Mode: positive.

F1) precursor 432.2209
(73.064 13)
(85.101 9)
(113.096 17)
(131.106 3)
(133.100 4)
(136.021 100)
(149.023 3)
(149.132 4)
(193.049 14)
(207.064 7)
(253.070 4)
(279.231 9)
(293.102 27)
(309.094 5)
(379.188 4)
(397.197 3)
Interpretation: By mass alone: 113.096 C7H13O+, 85.101 C6H13+, 73.064 C4H9O+. No confident formula. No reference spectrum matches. Retention 737 s.

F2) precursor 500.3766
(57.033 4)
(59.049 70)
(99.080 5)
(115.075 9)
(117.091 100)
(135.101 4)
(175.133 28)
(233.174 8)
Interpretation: Likely PPG (8), CC(O)COC(C)COC(C)COC(C)COC(C)COC(C)COC(C)COC(C)CO (C24H50O9, [M+NH4]+). Retention 740 s.
Assigned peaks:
- 57.033: C3H5O+
- 59.049: C3H7O+
- 99.080: C6H11O+
- 115.075: C6H11O2+
- 117.091: C6H13O2+
- 135.101: C6H15O3+
- 175.133: C9H19O3+
- 233.174: C12H25O4+
Structure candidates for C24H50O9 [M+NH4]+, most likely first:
- 0.72 PPG (8), CC(O)COC(C)COC(C)COC(C)COC(C)COC(C)COC(C)COC(C)CO
- 0.06 CC(O)COC(C)COC(C)COC(C)COCC(C)OCC(C)OCC(C)OCC(C)O
- 0.22 none of these

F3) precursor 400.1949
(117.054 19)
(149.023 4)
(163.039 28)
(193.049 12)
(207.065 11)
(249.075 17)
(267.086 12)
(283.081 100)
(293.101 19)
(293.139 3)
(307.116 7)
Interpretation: Likely formula C19H26O8 ([M+NH4]+, ion C19H30NO8+). Retention 747 s.
Assigned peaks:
- 117.054: C5H9O3+
- 163.039: C9H7O3+
- 193.049: C10H9O4+
- 207.065: C11H11O4+ loss of C8H19NO4
- 267.086: C13H15O6+ loss of C6H15NO2
- 283.081: C13H15O7+ loss of C6H15NO
- 307.116: C16H19O6+ loss of C3H11NO2

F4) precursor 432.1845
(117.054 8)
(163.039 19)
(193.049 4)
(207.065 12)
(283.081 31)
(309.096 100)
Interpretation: Likely formula C19H26O10 ([M+NH4]+, ion C19H30NO10+). Some main peaks are unassigned, so the spectrum may be mixed. Retention 749 s.

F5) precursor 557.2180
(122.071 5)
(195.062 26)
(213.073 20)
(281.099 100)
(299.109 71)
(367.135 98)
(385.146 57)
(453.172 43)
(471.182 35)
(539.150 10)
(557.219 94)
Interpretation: Likely CC(O)CC(=O)OC(C)CC(=O)OC(C)CC(=O)OC(C)CC(=O)OC(C)CC(=O)OC(C)CC(=O)O (C24H38O13, [M+Na]+). Likely class: Carboxylic acids and derivatives. Retention 758 s.
Assigned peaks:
- 195.062: C8H12NaO4+
- 213.073: C8H14NaO5+
- 281.099: C12H18NaO6+
- 299.109: C12H20NaO7+
- 367.135: C16H24NaO8+ loss of C8H14O5
- 385.146: C16H26NaO9+ loss of C8H12O4
- 453.172: C20H30NaO10+ loss of C4H8O3
- 471.182: C20H32NaO11+ loss of C4H6O2
- 557.219: C24H38NaO13+ precursor
Structure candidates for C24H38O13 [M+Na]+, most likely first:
- 0.79 CC(O)CC(=O)OC(C)CC(=O)OC(C)CC(=O)OC(C)CC(=O)OC(C)CC(=O)OC(C)CC(=O)O
- 0.21 none of these

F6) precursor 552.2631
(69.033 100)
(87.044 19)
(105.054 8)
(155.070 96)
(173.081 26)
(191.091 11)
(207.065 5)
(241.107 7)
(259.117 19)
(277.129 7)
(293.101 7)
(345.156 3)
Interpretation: Likely CC(O)CC(=O)OC(C)CC(=O)OC(C)CC(=O)OC(C)CC(=O)OC(C)CC(=O)OC(C)CC(=O)O (C24H38O13, [M+NH4]+). Retention 759 s.
Assigned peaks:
- 69.033: C4H5O+
- 87.044: C4H7O2+
- 105.054: C4H9O3+
- 155.070: C8H11O3+
- 173.081: C8H13O4+
- 191.091: C8H15O5+
- 207.065: C11H11O4+
- 241.107: C12H17O5+
- 259.117: C12H19O6+
- 293.101: C15H17O6+
Structure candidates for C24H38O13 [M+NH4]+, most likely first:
- 0.78 CC(O)CC(=O)OC(C)CC(=O)OC(C)CC(=O)OC(C)CC(=O)OC(C)CC(=O)OC(C)CC(=O)O
- 0.22 none of these

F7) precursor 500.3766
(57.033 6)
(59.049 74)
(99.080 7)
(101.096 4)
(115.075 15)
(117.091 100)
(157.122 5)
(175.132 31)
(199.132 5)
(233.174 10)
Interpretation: Likely PPG (8), CC(O)COC(C)COC(C)COC(C)COC(C)COC(C)COC(C)COC(C)CO (C24H50O9, [M+NH4]+). Likely class: Organooxygen compounds. Retention 765 s.
Assigned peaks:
- 57.033: C3H5O+
- 59.049: C3H7O+
- 99.080: C6H11O+
- 115.075: C6H11O2+
- 117.091: C6H13O2+
- 157.122: C9H17O2+
- 175.132: C9H19O3+
- 199.132: C11H19O3+
- 233.174: C12H25O4+
Structure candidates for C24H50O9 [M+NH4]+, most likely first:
- 0.71 PPG (8), CC(O)COC(C)COC(C)COC(C)COC(C)COC(C)COC(C)COC(C)CO
- 0.06 CC(O)COC(C)COC(C)COC(C)COCC(C)OCC(C)OCC(C)OCC(C)O
- 0.23 none of these

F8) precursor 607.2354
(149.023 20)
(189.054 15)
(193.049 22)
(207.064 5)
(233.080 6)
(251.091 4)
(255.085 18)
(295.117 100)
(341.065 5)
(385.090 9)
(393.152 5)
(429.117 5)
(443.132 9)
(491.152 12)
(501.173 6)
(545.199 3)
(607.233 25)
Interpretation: Ranked ion formulas (unconfirmed): C30H39O13+ (score 0.89, explains 92%). Top candidate: [M+H]+ of C30H38O13. If C30H39O13+: peaks explained: 501.173 C26H29O10+, 443.132 C23H23O9+, 429.117 C22H21O9+, 393.152 C20H25O8+, 385.090 C20H17O8+, 341.065 C18H13O7+, 295.117 C15H19O6+, 255.085 C12H15O6+, 233.080 C13H13O4+, 207.064 C11H11O4+, 193.049 C10H9O4+, 189.054 C11H9O3+, 149.023 C8H5O3+. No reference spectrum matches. Retention 773 s.

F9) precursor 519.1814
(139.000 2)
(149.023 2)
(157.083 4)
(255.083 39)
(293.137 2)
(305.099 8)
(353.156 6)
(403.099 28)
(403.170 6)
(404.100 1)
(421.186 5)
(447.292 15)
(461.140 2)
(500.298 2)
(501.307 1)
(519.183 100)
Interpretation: Likely formula C24H32O11 ([M+Na]+, ion C24H32NaO11+). This scan alone may not settle the call. Retention 774 s.
Assigned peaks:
- 139.000: C4H4NaO4+
- 149.023: C8H5O3+
- 157.083: C6H14NaO3+
- 255.083: C10H16NaO6+
- 293.137: C16H21O5+
- 305.099: C14H18NaO6+
- 353.156: C16H26NaO7+ loss of C8H6O4
- 403.099: C18H20NaO9+ loss of C6H12O2
- 403.170: C20H28NaO7+ loss of C4H4O4
- 421.186: C22H29O8+ loss of C2H3NaO3
- 461.140: C21H26NaO10+ loss of C3H6O
- 519.183: C24H32NaO11+ precursor

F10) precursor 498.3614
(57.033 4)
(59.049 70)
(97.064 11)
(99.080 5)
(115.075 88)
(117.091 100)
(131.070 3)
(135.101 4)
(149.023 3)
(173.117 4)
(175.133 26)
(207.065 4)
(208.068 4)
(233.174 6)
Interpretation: Likely formula C24H48O9 ([M+NH4]+, ion C24H52NO9+). Likely class: Organooxygen compounds. Retention 775 s.
Assigned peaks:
- 57.033: C3H5O+
- 59.049: C3H7O+
- 97.064: C6H9O+
- 99.080: C6H11O+
- 115.075: C6H11O2+
- 117.091: C6H13O2+
- 175.133: C9H19O3+
- 207.065: C11H11O4+
- 233.174: C12H25O4+

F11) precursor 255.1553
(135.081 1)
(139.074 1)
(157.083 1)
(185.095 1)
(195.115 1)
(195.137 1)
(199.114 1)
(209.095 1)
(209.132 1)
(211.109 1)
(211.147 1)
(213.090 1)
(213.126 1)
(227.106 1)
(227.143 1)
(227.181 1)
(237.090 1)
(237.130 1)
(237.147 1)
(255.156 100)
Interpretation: The ion is C12H24NaO4+. Another ion of the same compound would help confirm this. Retention 777 s.

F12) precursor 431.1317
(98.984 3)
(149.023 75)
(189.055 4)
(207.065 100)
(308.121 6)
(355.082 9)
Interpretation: Likely formula C22H22O9 ([M+H]+, ion C22H23O9+). Retention 778 s.
Assigned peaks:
- 149.023: C8H5O3+
- 207.065: C11H11O4+

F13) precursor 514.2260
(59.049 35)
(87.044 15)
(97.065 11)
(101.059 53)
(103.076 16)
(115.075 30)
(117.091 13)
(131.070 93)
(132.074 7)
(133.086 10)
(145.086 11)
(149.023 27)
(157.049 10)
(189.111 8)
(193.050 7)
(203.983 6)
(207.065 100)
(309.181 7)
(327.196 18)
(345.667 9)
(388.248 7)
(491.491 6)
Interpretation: Ion formula probably C24H36NO11+. Retention 779 s.
Assigned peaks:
- 59.049: C3H7O+
- 87.044: C4H7O2+
- 97.065: C6H9O+
- 101.059: C5H9O2+
- 103.076: C5H11O2+
- 115.075: C6H11O2+
- 117.091: C6H13O2+
- 131.070: C6H11O3+
- 133.086: C6H13O3+
- 145.086: C7H13O3+
- 149.023: C8H5O3+
- 157.049: C7H9O4+
- 189.111: C9H17O4+
- 207.065: C11H11O4+
- 327.196: C21H27O3+ loss of C3H9NO8

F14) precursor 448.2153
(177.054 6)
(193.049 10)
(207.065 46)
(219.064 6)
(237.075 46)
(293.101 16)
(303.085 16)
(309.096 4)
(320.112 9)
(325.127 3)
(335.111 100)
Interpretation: Ion formula probably C20H34NO10+. Retention 780 s.
Assigned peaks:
- 177.054: C10H9O3+
- 193.049: C10H9O4+
- 207.065: C11H11O4+
- 219.064: C12H11O4+
- 237.075: C12H13O5+
- 335.111: C17H19O7+ loss of C3H15NO3

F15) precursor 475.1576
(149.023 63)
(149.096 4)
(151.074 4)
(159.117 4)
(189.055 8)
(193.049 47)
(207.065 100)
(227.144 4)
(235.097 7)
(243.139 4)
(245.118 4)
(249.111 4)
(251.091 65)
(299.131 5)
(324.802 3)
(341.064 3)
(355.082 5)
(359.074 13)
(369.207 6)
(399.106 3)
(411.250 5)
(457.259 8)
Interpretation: Ion formula probably C24H27O10+. Retention 784 s.
Assigned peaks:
- 149.023: C8H5O3+
- 149.096: C10H13O+
- 189.055: C11H9O3+
- 193.049: C10H9O4+
- 207.065: C11H11O4+
- 251.091: C13H15O5+
- 359.074: C18H15O8+ loss of C6H12O2
Structure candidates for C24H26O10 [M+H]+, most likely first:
- 0.19 CC(O)COC(=O)c1ccc(C(=O)OCCOC(=O)c2ccc(C(=O)OCC(C)O)cc2)cc1
- 0.03 O=C(OCCCO)c1ccc(C(=O)OCCOC(=O)c2ccc(C(=O)OCCCO)cc2)cc1 (in silico)
- 0.78 none of these

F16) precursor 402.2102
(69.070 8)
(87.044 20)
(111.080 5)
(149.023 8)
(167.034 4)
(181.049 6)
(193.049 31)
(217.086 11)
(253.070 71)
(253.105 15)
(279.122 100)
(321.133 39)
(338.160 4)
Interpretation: Ion formula probably C19H32NO8+. Some main peaks are unassigned, so the spectrum may be mixed. Retention 788 s.

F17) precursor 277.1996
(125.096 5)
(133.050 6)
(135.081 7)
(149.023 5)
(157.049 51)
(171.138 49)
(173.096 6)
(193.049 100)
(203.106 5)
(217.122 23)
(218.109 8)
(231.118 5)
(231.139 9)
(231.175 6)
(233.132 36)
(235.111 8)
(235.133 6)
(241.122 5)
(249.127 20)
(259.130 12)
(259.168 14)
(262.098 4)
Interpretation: Likely formula C14H28O5 ([M+H]+, ion C14H29O5+). Retention 797 s.

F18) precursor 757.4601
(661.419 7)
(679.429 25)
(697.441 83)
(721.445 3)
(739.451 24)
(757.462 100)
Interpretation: Likely formula C42H64N2O10 ([M+H]+, ion C42H65N2O10+). Retention 800 s.
Assigned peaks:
- 661.419: C40H57N2O6+ loss of C2H8O4
- 679.429: C40H59N2O7+ loss of C2H6O3
- 697.441: C40H61N2O8+ loss of C2H4O2
- 739.451: C42H63N2O9+ loss of H2O
- 757.462: C42H65N2O10+ precursor
Structure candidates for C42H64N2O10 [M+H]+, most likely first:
- 0.05 CNCCNCC1(O)C2OC(=O)C=C2C2C(CC3(O)C2(C)CCC2C3(O)CC3CC(C(C)C4CCCC4)CCC4C(O)CCC2(C=O)C34OC(C)=O)C1O (in silico)
- 0.03 CNCCNCC1(O)C2OC(=O)C=C2C2C(CC3(OC(C)=O)C2(C)CCC2C3(O)CC3CC(C(C)C4CCCC4)CCC4C(O)CCC2(C=O)C34O)C1O (in silico)
- 0.03 CNCCNCC1(O)C2OC(=O)C=C2C2C(CC3(O)C2(C)CCC2C3(O)CC3CC(C(C)C4CCCC4)CCC4C(OC(C)=O)CCC2(C=O)C34O)C1O (in silico)
- 0.89 none of these

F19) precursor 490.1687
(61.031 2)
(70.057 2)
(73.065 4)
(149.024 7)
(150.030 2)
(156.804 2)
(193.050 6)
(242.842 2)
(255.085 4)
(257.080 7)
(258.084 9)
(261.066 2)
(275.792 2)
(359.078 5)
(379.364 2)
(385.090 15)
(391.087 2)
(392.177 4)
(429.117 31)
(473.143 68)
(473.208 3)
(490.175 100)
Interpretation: Precursor loses NH3 to 473.143. Ranked ion formulas (unconfirmed): C21H28F3N3O5P+ (score 0.56, explains 82%); C24H27F2N3O4P+ (score 0.21, explains 82%); C22H28ClF3N3O4+ (score 0.15, explains 78%). If C21H28F3N3O5P+: main product ions: 473.143 C21H25F3N2O5P+, 429.117 C19H21F3N2O4P+, 385.090 C17H17F3N2O3P+, 73.065 C4H9O+. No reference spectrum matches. Retention 803 s.

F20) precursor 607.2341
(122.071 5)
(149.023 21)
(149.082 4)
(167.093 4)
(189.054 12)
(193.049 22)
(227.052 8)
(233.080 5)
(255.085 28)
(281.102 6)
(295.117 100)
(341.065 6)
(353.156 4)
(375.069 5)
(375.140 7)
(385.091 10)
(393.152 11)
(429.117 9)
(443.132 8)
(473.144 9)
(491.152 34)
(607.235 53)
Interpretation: Ion formula probably C28H40NaO13+. This scan alone may not settle the call. Retention 803 s.
Assigned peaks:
- 149.023: C8H5O3+
- 189.054: C11H9O3+
- 193.049: C10H9O4+
- 227.052: C8H12NaO6+
- 233.080: C13H13O4+
- 255.085: C12H15O6+
- 281.102: C14H17O6+
- 295.117: C15H19O6+
- 353.156: C16H26NaO7+
- 375.140: C18H24NaO7+
- 393.152: C18H26NaO8+
- 491.152: C22H28NaO11+ loss of C6H12O2
- 607.235: C28H40NaO13+ precursor

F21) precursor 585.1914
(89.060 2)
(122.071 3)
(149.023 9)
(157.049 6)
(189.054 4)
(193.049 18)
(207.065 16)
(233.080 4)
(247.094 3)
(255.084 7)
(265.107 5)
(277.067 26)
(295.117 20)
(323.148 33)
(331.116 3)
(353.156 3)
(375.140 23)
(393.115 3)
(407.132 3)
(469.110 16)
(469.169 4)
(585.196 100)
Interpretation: Ion formula probably C28H34NaO12+. Retention 807 s.
Assigned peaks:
- 89.060: C4H9O2+
- 149.023: C8H5O3+
- 157.049: C7H9O4+
- 189.054: C11H9O3+
- 193.049: C10H9O4+
- 207.065: C11H11O4+
- 233.080: C13H13O4+
- 247.094: C12H16NaO4+
- 255.084: C10H16NaO6+
- 265.107: C14H17O5+
- 277.067: C12H14NaO6+
- 295.117: C15H19O6+
- 323.148: C17H23O6+
- 353.156: C16H26NaO7+
- 375.140: C18H24NaO7+
- 393.115: C17H22NaO9+ loss of C11H12O3
- 407.132: C20H23O9+ loss of C8H11NaO3
- 469.110: C22H22NaO10+ loss of C6H12O2
- 469.169: C22H29O11+ loss of C6H5NaO
- 585.196: C28H34NaO12+ precursor

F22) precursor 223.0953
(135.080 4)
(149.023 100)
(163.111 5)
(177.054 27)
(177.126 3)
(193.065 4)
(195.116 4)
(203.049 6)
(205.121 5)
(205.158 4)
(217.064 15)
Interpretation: Tentatively Diethyl phthalate, CCOC(=O)c1ccccc1C(=O)OCC (C12H14O4, [M+H]+). Retention 808 s.
Assigned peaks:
- 149.023: C8H5O3+ loss of C4H10O
- 177.054: C10H9O3+ loss of C2H6O
Structure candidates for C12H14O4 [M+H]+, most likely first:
- 0.63 Diethyl phthalate, CCOC(=O)c1ccccc1C(=O)OCC
- 0.37 none of these

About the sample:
Source given for the study: environmental samples
Instrument: LTQ Orbitrap Elite
This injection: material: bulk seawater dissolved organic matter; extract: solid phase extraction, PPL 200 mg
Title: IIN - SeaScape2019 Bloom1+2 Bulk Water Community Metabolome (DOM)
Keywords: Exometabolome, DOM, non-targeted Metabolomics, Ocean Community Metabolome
